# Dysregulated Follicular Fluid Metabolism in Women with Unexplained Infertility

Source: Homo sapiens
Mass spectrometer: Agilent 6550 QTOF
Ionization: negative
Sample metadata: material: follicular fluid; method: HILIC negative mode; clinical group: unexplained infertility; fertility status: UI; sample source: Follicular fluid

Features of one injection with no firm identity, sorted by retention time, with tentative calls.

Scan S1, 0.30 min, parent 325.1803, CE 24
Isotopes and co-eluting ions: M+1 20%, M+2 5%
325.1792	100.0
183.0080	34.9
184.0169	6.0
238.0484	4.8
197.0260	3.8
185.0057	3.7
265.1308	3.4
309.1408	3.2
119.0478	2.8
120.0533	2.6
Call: Tentative formulas, best first: C21H25O3- 0.16.

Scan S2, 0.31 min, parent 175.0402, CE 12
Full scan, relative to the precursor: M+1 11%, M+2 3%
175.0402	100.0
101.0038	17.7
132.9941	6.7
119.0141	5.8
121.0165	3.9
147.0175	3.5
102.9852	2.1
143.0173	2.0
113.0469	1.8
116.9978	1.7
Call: Likely calcium adduct ion: CaC4H11N2O3-. This scan alone may not settle the call. Estimated probability 0.80.

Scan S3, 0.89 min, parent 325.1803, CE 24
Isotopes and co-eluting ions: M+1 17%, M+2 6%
325.1800	100.0 = C18H29O3S- precursor
183.0108	57.5 = C8H7O3S- (C10H22 lost)
184.0150	19.1
238.0472	5.7
173.0051	3.3
150.8847	2.9
230.0621	2.4
Call: Likely formula C18H30O3S ([M-H]-, ion C18H29O3S-). Class: Benzene and substituted derivatives. This scan alone may not settle the call. Estimated probability 0.93.
Possible structures for C18H30O3S [M-H]- (probability): 0.21 4-dodecan-6-ylbenzenesulfonic acid, CCCCCCC(CCCCC)c1ccc(S(=O)(=O)O)cc1 | 0.12 4-dodecan-3-ylbenzenesulfonic acid, CCCCCCCCCC(CC)c1ccc(S(=O)(=O)O)cc1 | 0.10 4-dodecan-5-ylbenzenesulfonic acid, CCCCCCCC(CCCC)c1ccc(S(=O)(=O)O)cc1 | 0.04 Dodecylbenzenesulfonic acid, CCCCCCCCCCCCc1ccc(S(=O)(=O)O)cc1 | 0.03 4-dodecan-4-ylbenzenesulfonic acid, CCCCCCCCC(CCC)c1ccc(S(=O)(=O)O)cc1 | 0.50 something else

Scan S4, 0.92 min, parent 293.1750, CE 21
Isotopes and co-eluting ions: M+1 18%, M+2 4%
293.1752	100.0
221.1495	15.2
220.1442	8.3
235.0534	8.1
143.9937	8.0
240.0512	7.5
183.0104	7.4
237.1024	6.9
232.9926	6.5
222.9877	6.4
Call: Best ion formula, uncertain: C17H25O4-. This scan alone may not settle the call.

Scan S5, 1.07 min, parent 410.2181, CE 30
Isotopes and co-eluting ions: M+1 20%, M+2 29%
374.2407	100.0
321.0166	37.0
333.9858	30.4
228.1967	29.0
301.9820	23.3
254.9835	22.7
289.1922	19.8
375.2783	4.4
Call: Best ion formula, uncertain: C21H33ClN3O3-. Another ion of the same compound would help confirm this.

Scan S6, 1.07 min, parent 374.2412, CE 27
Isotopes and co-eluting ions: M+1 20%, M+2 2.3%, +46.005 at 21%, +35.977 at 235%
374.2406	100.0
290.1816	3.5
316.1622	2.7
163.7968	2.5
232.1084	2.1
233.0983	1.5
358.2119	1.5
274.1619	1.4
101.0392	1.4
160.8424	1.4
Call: Best ion formula, uncertain: C21H32N3O3-. This scan alone may not settle the call.

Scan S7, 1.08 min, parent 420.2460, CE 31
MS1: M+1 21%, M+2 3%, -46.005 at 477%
374.2405	100.0 = C21H32N3O3- (CH2O2 lost)
375.2414	37.6
Call: Best ion formula, uncertain: C22H34N3O5-. Another ion of the same compound would help confirm this. Estimated probability 0.77.

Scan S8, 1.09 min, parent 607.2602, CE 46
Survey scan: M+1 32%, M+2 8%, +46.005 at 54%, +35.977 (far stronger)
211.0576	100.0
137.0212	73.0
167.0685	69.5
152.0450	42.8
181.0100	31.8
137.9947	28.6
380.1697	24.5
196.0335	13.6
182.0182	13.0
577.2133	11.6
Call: The ion is C33H39N2O9-. This scan alone may not settle the call.
